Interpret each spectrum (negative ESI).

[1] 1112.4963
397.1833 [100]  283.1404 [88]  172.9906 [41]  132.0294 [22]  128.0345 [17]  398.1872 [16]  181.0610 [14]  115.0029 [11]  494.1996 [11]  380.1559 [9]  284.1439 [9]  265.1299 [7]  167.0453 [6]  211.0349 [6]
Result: Low-mass fragments fit 167.0453 C7H7N2O3-, 128.0345 C5H6NO3-, 115.0029 C4H3O4-. No confident formula. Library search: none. Energy setting: 30.

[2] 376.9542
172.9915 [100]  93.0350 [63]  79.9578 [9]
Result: Likely inorganic or metal-containing ion. A better scan would help confirm this. Energy setting: 50.

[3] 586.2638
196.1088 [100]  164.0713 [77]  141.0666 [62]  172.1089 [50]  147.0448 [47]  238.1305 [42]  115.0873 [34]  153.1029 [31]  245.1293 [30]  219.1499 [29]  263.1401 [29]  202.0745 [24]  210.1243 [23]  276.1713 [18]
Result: Low-mass fragments fit 172.1089 C7H14N3O2-, 153.1029 C8H13N2O-, 141.0666 C6H9N2O2-, 115.0873 C5H11N2O-. No confident formula. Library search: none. Energy setting: 50.

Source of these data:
Study organism: Homo sapiens
Study: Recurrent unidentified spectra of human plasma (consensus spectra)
